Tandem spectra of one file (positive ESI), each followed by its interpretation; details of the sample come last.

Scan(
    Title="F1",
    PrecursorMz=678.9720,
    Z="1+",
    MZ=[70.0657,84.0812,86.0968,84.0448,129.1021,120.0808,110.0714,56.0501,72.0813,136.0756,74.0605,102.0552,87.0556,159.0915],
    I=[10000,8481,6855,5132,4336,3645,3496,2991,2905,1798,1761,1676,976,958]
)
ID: Fragments with one fitting formula: 159.0915 C10H11N2+, 120.0808 C8H10N+, 110.0714 C5H8N3+, 102.0552 C4H8NO2+, 87.0556 C3H7N2O+, 86.0968 C5H12N+, 84.0812 C5H10N+, 84.0448 C4H6NO+, 74.0605 C3H8NO+, 72.0813 C4H10N+, 70.0657 C4H8N+, 56.0501 C3H6N+. It comes off at 6.0 min.

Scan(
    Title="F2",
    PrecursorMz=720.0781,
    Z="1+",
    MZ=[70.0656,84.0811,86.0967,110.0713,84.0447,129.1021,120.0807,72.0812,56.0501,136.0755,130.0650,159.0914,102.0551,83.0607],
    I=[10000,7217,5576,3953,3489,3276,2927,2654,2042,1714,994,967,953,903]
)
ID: Fragments with one fitting formula: 159.0914 C10H11N2+, 130.0650 C9H8N+, 120.0807 C8H10N+, 110.0713 C5H8N3+, 102.0551 C4H8NO2+, 86.0967 C5H12N+, 84.0811 C5H10N+, 84.0447 C4H6NO+, 83.0607 C4H7N2+, 72.0812 C4H10N+, 70.0656 C4H8N+, 56.0501 C3H6N+. It comes off at 6.0 min.

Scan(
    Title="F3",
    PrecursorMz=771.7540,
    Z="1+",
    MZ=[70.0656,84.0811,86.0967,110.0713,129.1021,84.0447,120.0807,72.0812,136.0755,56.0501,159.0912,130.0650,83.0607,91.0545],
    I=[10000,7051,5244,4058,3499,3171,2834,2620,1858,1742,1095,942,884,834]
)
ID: Fragments with one fitting formula: 159.0912 C10H11N2+, 130.0650 C9H8N+, 120.0807 C8H10N+, 110.0713 C5H8N3+, 91.0545 C7H7+, 86.0967 C5H12N+, 84.0811 C5H10N+, 84.0447 C4H6NO+, 83.0607 C4H7N2+, 72.0812 C4H10N+, 70.0656 C4H8N+, 56.0501 C3H6N+. It comes off at 6.0 min.

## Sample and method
Organism or sample type: Mus musculus
Acquired on: Q Exactive Plus
Health: acute Chagas disease
Strain: C3H/HeJ
Treatment: infected, benznidazole
Time: 17 days after infection
Method: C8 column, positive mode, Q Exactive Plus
Material: liver
Project: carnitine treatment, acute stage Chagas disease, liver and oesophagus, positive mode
